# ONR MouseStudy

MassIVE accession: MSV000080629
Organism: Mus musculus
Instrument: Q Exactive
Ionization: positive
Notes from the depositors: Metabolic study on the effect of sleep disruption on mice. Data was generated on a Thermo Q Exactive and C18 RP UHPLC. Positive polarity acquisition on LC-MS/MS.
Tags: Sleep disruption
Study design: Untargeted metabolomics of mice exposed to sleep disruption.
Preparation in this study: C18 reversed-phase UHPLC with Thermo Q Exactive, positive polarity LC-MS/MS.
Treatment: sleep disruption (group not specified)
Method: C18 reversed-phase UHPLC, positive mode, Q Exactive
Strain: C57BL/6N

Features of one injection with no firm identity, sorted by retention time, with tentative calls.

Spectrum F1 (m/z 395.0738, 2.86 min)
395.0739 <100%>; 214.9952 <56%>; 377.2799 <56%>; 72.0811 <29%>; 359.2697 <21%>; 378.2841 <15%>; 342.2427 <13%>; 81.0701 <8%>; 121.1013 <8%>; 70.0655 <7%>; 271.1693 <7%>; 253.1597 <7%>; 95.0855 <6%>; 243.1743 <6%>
By mass alone: 95.0855 C7H11+, 81.0701 C6H9+, 72.0811 C4H10N+, 70.0655 C4H8N+. No formula scored well. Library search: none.

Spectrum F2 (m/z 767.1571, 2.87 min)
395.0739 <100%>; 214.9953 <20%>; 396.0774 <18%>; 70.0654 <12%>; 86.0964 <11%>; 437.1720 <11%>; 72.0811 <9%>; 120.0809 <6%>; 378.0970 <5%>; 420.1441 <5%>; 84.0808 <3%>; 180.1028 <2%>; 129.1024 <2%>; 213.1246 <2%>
By mass alone: 120.0809 C8H10N+, 86.0964 C5H12N+, 72.0811 C4H10N+, 70.0654 C4H8N+. No formula scored well. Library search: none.

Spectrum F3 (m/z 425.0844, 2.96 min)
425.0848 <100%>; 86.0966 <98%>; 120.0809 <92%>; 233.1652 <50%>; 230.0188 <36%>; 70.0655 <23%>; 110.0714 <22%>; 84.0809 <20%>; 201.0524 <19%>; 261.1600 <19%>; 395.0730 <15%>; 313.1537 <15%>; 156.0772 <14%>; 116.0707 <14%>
Losses from the precursor: CH2O to 395.0730. By mass alone: 120.0809 C8H10N+, 116.0707 C5H10NO2+, 86.0966 C5H12N+, 84.0809 C5H10N+, 70.0655 C4H8N+. Ranked ion formulas (unconfirmed): C18H21N2O6S2+, score 0.12. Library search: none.

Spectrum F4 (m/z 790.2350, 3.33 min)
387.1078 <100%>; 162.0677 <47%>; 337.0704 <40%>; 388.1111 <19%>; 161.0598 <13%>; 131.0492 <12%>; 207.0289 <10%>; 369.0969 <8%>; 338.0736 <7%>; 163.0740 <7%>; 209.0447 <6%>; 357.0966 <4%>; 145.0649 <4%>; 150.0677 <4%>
Best ion formula, uncertain: C40H40NO16+. Another ion of the same compound would help confirm this.
Annotated peaks: m/z 131.0492 C9H7O+ | m/z 145.0649 C10H9O+ | m/z 161.0598 C10H9O2+ | m/z 162.0677 C10H10O2+• | m/z 207.0289 C10H7O5+ | m/z 209.0447 C10H9O5+ | m/z 337.0704 C19H13O6+ | m/z 357.0966 C19H17O7+ | m/z 369.0969 C20H17O7+ | m/z 387.1078 C20H19O8+

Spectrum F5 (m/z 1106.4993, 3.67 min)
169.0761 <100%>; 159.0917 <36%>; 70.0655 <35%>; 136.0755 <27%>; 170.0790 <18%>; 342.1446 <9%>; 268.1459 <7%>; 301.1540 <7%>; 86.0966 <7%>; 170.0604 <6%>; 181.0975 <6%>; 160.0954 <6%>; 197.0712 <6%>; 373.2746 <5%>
By mass alone: 159.0917 C10H11N2+, 86.0966 C5H12N+, 70.0655 C4H8N+. No formula scored well. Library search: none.
